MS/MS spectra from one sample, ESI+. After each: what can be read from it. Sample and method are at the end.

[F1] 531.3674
81.070 = 13 C6H9+,
83.086 = 10 C6H11+,
95.085 = 29 C7H11+,
109.101 = 22 C8H13+,
123.117 = 11 C9H15+,
143.086 = 10 C11H11+,
159.080 = 33 C11H11O+,
159.117 = 11 C12H15+,
171.117 = 17 C13H15+,
177.164 = 15 C13H21+,
205.195 = 14 C15H25+,
227.143 = 15 C16H19O+,
379.299 = 40 C27H39O+,
411.326 = 100 C28H43O2+
Result: Ion C32H51O6+, likely [M+H]+ of C32H50O6; structure open. Estimated probability 0.76. Elutes at 7.9 min.
Structure candidates for C32H50O6 [M+H]+, most likely first: CCC1(C)CCCC2(C)C1CCC1(C)C2CC(OC(C)=O)C2(C)C(C(C)=O)C(C(C)=O)C(OC(C)=O)CC12 (in silico): 0.06; CCC(=O)OC1CC2C3(C)CCC4C(C)(CC)CCCC4(C)C3CC(OC(C)=O)C2(C)C(C=O)C1C(C)=O: 0.04; none of these: 0.90

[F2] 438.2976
57.070 = 2 C4H9+,
81.070 = 2,
89.060 = 3,
95.086 = 3 C7H11+,
109.101 = 2 C8H13+,
129.054 = 2,
155.070 = 2,
163.148 = 2,
177.164 = 5 C13H21+,
205.195 = 10 C15H25+,
258.183 = 22 C15H25NNaO+,
288.193 = 45 C16H27NNaO2+,
361.273 = 10 C23H37O3+ (C3H4NNa lost),
438.298 = 100 C26H41NNaO3+ precursor
Result: Tentative composition C26H41NNaO3+. Another ion of the same compound would help confirm this. Estimated probability 0.68. Elutes at 7.1 min.

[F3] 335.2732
67.055 = 16 C5H7+,
81.070 = 39 C6H9+,
95.085 = 69 C7H11+,
109.101 = 28 C8H13+,
117.070 = 26 C9H9+,
123.117 = 14 C9H15+,
137.132 = 14 C10H17+,
143.085 = 15 C11H11+,
151.148 = 17 C11H19+,
169.101 = 14 C13H13+,
183.117 = 80 C14H15+,
197.132 = 30 C15H17+,
279.211 = 15 C21H27+ (C4H8 lost),
335.272 = 100 C25H35+ precursor
Result: Tentative composition C25H35+. Estimated probability 0.56. Elutes at 7.9 min.

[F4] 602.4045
81.070 = 4 C6H9+,
95.086 = 7 C7H11+,
109.101 = 6 C8H13+,
114.055 = 8 C5H8NO2+,
131.086 = 3 C10H11+,
132.065 = 5 C5H10NO3+,
133.101 = 6,
147.117 = 13 C11H15+,
262.143 = 4 C15H20NO3+,
351.306 = 4,
378.312 = 3 C24H42O3+•,
482.361 = 13 C31H48NO3+,
542.386 = 4 C33H52NO5+ (C2H4O2 lost),
602.405 = 100 C35H56NO7+ precursor
Result: Ion C35H56NO7+, likely [M+H]+ of C35H55NO7; structure open. Estimated probability 0.87. Elutes at 7.5 min.

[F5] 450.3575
81.070 = 24 C6H9+,
95.085 = 41 C7H11+,
109.101 = 39 C8H13+,
123.117 = 24 C9H15+,
135.080 = 32 C9H11O+,
163.148 = 33 C12H19+,
177.164 = 51 C13H21+,
182.081 = 25 C9H12NO3+,
252.160 = 25 C14H22NO3+,
315.268 = 29 C22H35O+,
409.271 = 25,
414.264 = 100,
415.321 = 73 C27H43O3+ (H2O + NH3 lost),
432.274 = 42
Result: Composition C27H48NO4+; not identified further. Estimated probability 1.00. Elutes at 7.2 min.

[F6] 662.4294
55.055 = 18 C4H7+,
83.049 = 21 C5H7O+,
101.060 = 11 C5H9O2+,
119.085 = 14 C9H11+,
126.022 = 100 C2H8NO3S+,
147.080 = 9 C10H11O+,
165.091 = 18 C10H13O2+,
183.102 = 28 C10H15O3+,
192.032 = 13 C6H10NO4S+,
208.064 = 9 C7H14NO4S+,
266.069 = 8 C9H16NO6S+,
290.106 = 17 C12H20NO5S+,
308.116 = 56 C12H22NO6S+,
326.126 = 16 C12H24NO7S+
Result: Tentative composition C34H64NO9S+. Estimated probability 0.71. Elutes at 7.1 min.

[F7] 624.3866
50.061 = 4,
71.950 = 3,
87.097 = 3,
121.065 = 4 C8H9O+,
126.022 = 6,
218.098 = 4,
288.091 = 13,
370.324 = 4 C26H42O+•,
474.335 = 5,
564.365 = 21 C33H51NNaO5+ (C2H4O2 lost),
624.386 = 100 C35H55NNaO7+ precursor
Result: Ion C35H55NNaO7+, likely [M+Na]+ of C35H55NO7; structure open. Another ion of the same compound would help confirm this. Estimated probability 0.83. Elutes at 7.5 min.

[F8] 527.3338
95.086 = 1,
153.052 = 1,
223.833 = 1,
260.967 = 1,
319.672 = 1,
397.273 = 3,
407.292 = 10 C26H40NaO2+,
467.313 = 83 C28H44NaO4+ (C2H4O2 lost),
527.334 = 100 C30H48NaO6+ precursor
Result: Tentatively CCOC(=O)CCC(C)C1CCC2C3CC(OC(C)=O)C4CC(OC(C)=O)CCC4(C)C3CCC12C or a related isomer (C30H48O6, [M+Na]+). Estimated probability 0.57. Elutes at 7.8 min.
Structure candidates for C30H48O6 [M+Na]+, most likely first: CC(=O)OCCCC(C)C1CCC2C3CC(OC(C)=O)C4CC(OC(C)=O)CCC4(C)C3CCC12C: 0.15; CCOC(=O)CCC(C)C1CCC2C3CC(OC(C)=O)C4CC(OC(C)=O)CCC4(C)C3CCC12C: 0.12; CCOC(=O)CCC(C)C1CCC2C3C(OC(C)=O)CC4CC(OC(C)=O)CCC4(C)C3CCC12C: 0.04; none of these: 0.69

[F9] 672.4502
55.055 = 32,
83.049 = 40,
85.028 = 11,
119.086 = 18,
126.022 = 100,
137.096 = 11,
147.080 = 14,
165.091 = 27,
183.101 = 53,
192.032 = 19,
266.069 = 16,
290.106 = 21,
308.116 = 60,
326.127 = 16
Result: Small ions: 119.086 C9H11+, 85.028 C4H5O2+, 83.049 C5H7O+, 55.055 C4H7+. Elutes at 7.1 min.

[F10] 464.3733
81.070 = 6 C6H9+,
95.086 = 8 C7H11+,
105.070 = 9 C8H9+,
119.086 = 6 C9H11+,
121.101 = 7,
145.101 = 7 C11H13+,
147.117 = 6 C11H15+,
151.148 = 6 C11H19+,
173.132 = 9 C13H17+,
177.164 = 25 C13H21+,
217.159 = 8 C15H21O+,
325.288 = 14,
351.303 = 17,
369.315 = 100 C26H41O+ (C2H9NO3 lost)
Result: Tentatively CCC1(C)CCCC2(C)C1CCC1(C)C3CC(O)C(C(C)=O)CC3(C)C(OC(C)=O)CC21 or a related isomer (C28H46O4, [M+NH4]+). Estimated probability 0.51. Elutes at 7.8 min.
Structure candidates for C28H46O4 [M+NH4]+, most likely first: CCC1(C)CCCC2(C)C1CCC1(C)C3CC(O)C(C(C)=O)CC3(C)C(OC(C)=O)CC21: 0.26; none of these: 0.74

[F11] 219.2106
69.070 = 29 C5H9+,
95.085 = 46 C7H11+,
107.085 = 44 C8H11+,
109.101 = 73 C8H13+,
119.085 = 35 C9H11+,
121.101 = 45,
123.117 = 43 C9H15+ (C7H12 lost),
133.101 = 34,
135.117 = 51 C10H15+ (C6H12 lost),
149.132 = 63 C11H17+ (C5H10 lost),
163.148 = 51 C12H19+ (C4H8 lost),
173.132 = 76,
201.127 = 23,
219.211 = 100 C16H27+ precursor
Result: Composition C16H27+; not identified further. Estimated probability 1.00. Elutes at 7.4 min.

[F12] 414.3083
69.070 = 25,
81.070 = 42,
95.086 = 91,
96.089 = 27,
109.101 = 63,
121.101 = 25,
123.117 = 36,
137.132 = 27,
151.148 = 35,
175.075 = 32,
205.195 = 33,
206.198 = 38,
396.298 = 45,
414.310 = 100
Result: Composition C27H41O3+; not identified further. What was isolated is the M+1 isotope of that ion. Estimated probability 0.96. Elutes at 7.4 min.

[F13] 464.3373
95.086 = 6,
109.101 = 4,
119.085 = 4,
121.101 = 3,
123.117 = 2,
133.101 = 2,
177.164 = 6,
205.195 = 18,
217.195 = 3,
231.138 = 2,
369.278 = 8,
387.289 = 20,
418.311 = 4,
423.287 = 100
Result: Ion C27H46NO5+, likely [M+NH4]+ of C27H42O5; structure open. Much of the strong signal is not assigned to this ion. Elutes at 7.5 min.

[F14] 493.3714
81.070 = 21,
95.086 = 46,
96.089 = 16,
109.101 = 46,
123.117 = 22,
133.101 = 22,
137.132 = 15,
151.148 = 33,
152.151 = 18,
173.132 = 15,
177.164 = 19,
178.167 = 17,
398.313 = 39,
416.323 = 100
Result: Small ions: 173.132 C13H17+, 151.148 C11H19+, 137.132 C10H17+, 123.117 C9H15+, 109.101 C8H13+, 95.086 C7H11+, 81.070 C6H9+. Elutes at 7.4 min.

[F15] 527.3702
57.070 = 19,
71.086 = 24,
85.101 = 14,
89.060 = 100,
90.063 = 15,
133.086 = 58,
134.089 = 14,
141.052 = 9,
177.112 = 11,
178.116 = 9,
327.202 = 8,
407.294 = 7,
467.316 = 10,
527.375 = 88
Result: Small ions: 89.060 C4H9O2+, 85.101 C6H13+, 71.086 C5H11+, 57.070 C4H9+. Often a marker: 89.060 (polyethylene glycol unit); isomers are possible. Elutes at 7.4 min.

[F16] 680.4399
55.055 = 16 C4H7+,
83.049 = 20 C5H7O+,
101.060 = 22 C5H9O2+,
119.085 = 17 C9H11+,
126.022 = 100 C2H8NO3S+,
147.080 = 9 C10H11O+,
165.091 = 18 C10H13O2+,
183.101 = 21 C10H15O3+,
192.032 = 15 C6H10NO4S+,
208.064 = 15 C7H14NO4S+,
266.069 = 13 C9H16NO6S+,
290.106 = 18 C12H20NO5S+,
308.116 = 90 C12H22NO6S+,
326.127 = 23 C12H24NO7S+
Result: Tentatively Carteriosulfonic acid C, CCCCCC=CC(O)CCCCCCCCCCCCCC(=O)OC(C)CC(O)C(O)CC(O)CCC(=O)NCCS(=O)(=O)O or a related isomer (C34H65NO10S, [M+H]+). Estimated probability 0.51. Elutes at 7.0 min.
Structure candidates for C34H65NO10S [M+H]+, most likely first: Carteriosulfonic acid C, CCCCCC=CC(O)CCCCCCCCCCCCCC(=O)OC(C)CC(O)C(O)CC(O)CCC(=O)NCCS(=O)(=O)O: 0.32; none of these: 0.68

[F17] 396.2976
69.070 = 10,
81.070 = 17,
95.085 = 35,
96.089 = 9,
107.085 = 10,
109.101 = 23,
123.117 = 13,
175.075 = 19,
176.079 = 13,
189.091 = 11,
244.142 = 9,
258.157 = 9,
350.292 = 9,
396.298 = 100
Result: Tentative composition C27H39O2+. What was isolated is the M+1 isotope of that ion. Estimated probability 0.87. Elutes at 7.4 min.

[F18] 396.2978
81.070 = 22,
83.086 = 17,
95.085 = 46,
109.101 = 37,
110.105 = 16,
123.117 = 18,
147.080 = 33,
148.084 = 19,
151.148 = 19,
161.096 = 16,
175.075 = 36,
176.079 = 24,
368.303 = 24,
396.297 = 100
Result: Losses from the precursor: CO to 368.303. Small ions: 151.148 C11H19+, 123.117 C9H15+, 109.101 C8H13+, 95.085 C7H11+, 83.086 C6H11+, 81.070 C6H9+. Elutes at 7.8 min.

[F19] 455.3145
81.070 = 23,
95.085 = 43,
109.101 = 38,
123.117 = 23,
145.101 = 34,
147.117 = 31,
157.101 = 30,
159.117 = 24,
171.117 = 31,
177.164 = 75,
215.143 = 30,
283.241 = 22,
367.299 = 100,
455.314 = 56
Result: Ranked ion formulas (unconfirmed): C29H43O4+, score 0.55. Under C29H43O4+: fragment formulas: 367.299 C26H39O+, 283.241 C21H31+, 215.143 C15H19O+, 177.164 C13H21+, 171.117 C13H15+, 159.117 C12H15+, 157.101 C12H13+, 147.117 C11H15+, 145.101 C11H13+, 123.117 C9H15+, 109.101 C8H13+, 95.085 C7H11+, 81.070 C6H9+. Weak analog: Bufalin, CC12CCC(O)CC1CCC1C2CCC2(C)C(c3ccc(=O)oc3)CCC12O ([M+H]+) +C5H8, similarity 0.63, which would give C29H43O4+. Elutes at 7.4 min.

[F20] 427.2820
81.070 = 14 C6H9+,
95.086 = 28 C7H11+,
109.101 = 19 C8H13+,
123.117 = 15 C9H15+,
147.080 = 11 C10H11O+,
177.164 = 19 C13H21+,
189.127 = 16 C13H17O+,
189.164 = 14 C14H21+,
201.127 = 17 C14H17O+,
203.143 = 11 C14H19O+,
215.143 = 15 C15H19O+,
367.300 = 33,
385.310 = 12,
427.281 = 100 C25H40NaO4+ precursor
Result: Composition C25H40NaO4+; not identified further. Another ion of the same compound would help confirm this. Estimated probability 0.95. Elutes at 7.7 min.

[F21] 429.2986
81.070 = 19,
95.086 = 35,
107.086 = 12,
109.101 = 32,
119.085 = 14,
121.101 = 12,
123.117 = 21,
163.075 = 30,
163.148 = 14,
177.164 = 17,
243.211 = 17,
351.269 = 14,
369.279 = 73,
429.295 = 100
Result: Losses from the precursor: C2H4O2 to 369.279. Small ions: 163.148 C12H19+, 123.117 C9H15+, 119.085 C9H11+, 109.101 C8H13+, 107.086 C8H11+, 95.086 C7H11+, 81.070 C6H9+. Ranked ion formulas (unconfirmed): C27H41O4+, score 0.47. Elutes at 7.8 min.

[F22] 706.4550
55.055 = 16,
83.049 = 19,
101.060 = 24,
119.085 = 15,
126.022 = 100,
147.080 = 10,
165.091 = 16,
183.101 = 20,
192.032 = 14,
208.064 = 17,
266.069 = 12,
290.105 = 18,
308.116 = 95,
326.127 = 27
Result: Ranked ion formulas (unconfirmed): C36H68NO10S+, score 0.50. Under C36H68NO10S+: main product ions: 326.127 C12H24NO7S+, 308.116 C12H22NO6S+, 290.105 C12H20NO5S+, 266.069 C9H16NO6S+, 208.064 C7H14NO4S+, 192.032 C6H10NO4S+, 183.101 C10H15O3+, 165.091 C10H13O2+, 147.080 C10H11O+, 119.085 C9H11+, 101.060 C5H9O2+, 83.049 C5H7O+, 55.055 C4H7+. Elutes at 7.3 min.

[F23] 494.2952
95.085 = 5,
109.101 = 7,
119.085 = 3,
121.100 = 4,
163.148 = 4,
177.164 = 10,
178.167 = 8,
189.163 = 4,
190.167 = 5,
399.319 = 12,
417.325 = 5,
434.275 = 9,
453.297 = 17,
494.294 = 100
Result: Losses from the precursor: C2H4O2 to 434.275. Small ions: 163.148 C12H19+, 119.085 C9H11+, 109.101 C8H13+, 95.085 C7H11+. Elutes at 7.7 min.

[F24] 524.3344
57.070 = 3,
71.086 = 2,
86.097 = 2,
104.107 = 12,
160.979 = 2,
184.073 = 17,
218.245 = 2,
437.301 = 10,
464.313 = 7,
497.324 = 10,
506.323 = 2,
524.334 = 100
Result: Losses from the precursor: H2O to 506.323, HCN to 497.324, C2H4O2 to 464.313. Ranked ion formulas (unconfirmed): C25H51NO8P+, score 0.89. The first would be C25H50NO8P as [M+H]+. Under C25H51NO8P+: main product ions: 506.323 C25H49NO7P+, 497.324 C24H50O8P+, 464.313 C23H47NO6P+, 437.301 C22H46O6P+, 184.073 C5H15NO4P+, 104.107 C5H14NO+, 86.097 C5H12N+, 71.086 C5H11+, 57.070 C4H9+. Elutes at 7.0 min.

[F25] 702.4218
57.070 = 10 C4H9+,
71.086 = 10 C5H11+,
85.101 = 6 C6H13+,
89.060 = 24,
103.039 = 6 C4H7O3+,
133.086 = 13,
148.004 = 52,
181.047 = 8 C7H10NaO4+,
223.094 = 50 C10H16NaO4+,
241.104 = 24,
348.110 = 22 C12H23NNaO7S+,
377.304 = 11 C24H41O3+,
559.397 = 50,
577.407 = 100 C32H58NaO7+
Result: Tentatively Carteriosulfonic acid C, CCCCCC=CC(O)CCCCCCCCCCCCCC(=O)OC(C)CC(O)C(O)CC(O)CCC(=O)NCCS(=O)(=O)O or a related isomer (C34H65NO10S, [M+Na]+). Another ion of the same compound would help confirm this. Estimated probability 0.50. Elutes at 7.0 min.

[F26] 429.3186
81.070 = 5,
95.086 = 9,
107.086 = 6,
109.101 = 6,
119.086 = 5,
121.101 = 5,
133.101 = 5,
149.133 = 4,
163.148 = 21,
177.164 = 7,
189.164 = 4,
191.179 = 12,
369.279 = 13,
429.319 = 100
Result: Small ions: 163.148 C12H19+, 149.133 C11H17+, 119.086 C9H11+, 109.101 C8H13+, 107.086 C8H11+, 95.086 C7H11+, 81.070 C6H9+. Elutes at 7.2 min.

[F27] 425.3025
57.070 = 20 C4H9+,
58.074 = 4,
71.086 = 19 C5H11+,
72.089 = 5,
85.101 = 13 C6H13+,
86.105 = 5,
89.060 = 70,
90.063 = 16,
133.086 = 27,
134.089 = 10,
239.149 = 6,
240.152 = 5,
408.340 = 12,
425.303 = 100 C21H46O6P+ precursor
Result: Tentative composition C21H46O6P+. This scan alone may not settle the call. Estimated probability 0.71. Elutes at 7.1 min.
Structure candidates for C21H45O6P [M+H]+, most likely first: CCCCCCCCCCCCCCCCCOCC(O)COP(=O)(O)OC (in silico): 0.10; none of these: 0.90

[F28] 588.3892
81.070 = 4 C6H9+,
95.085 = 6 C7H11+,
109.101 = 5 C8H13+,
114.055 = 7 C5H8NO2+,
123.116 = 4 C9H15+,
132.065 = 5 C5H10NO3+,
133.101 = 6,
147.117 = 15 C11H15+,
191.179 = 4 C14H23+,
262.143 = 5 C15H20NO3+,
337.289 = 5 C25H37+,
468.346 = 19 C30H46NO3+,
528.368 = 6 C32H50NO5+ (C2H4O2 lost),
588.389 = 100 C34H54NO7+ precursor
Result: Ion C34H54NO7+, likely [M+H]+ of C34H53NO7; structure open. Estimated probability 0.82. Elutes at 7.1 min.

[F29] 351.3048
81.070 = 7 C6H9+,
95.085 = 13 C7H11+,
109.101 = 7 C8H13+,
145.101 = 11 C11H13+,
157.101 = 13 C12H13+,
159.117 = 17 C12H15+,
171.117 = 29 C13H15+,
185.132 = 24 C14H17+,
199.148 = 14 C15H19+,
213.164 = 8 C16H21+,
215.179 = 8 C16H23+,
227.179 = 8 C17H23+,
323.273 = 14 C24H35+ (C2H4 lost),
351.304 = 100 C26H39+ precursor
Result: Tentative composition C26H39+. Estimated probability 0.83. Elutes at 7.6 min.

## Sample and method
Source given for the study: environmental samples
Acquired on: Q Exactive
Method: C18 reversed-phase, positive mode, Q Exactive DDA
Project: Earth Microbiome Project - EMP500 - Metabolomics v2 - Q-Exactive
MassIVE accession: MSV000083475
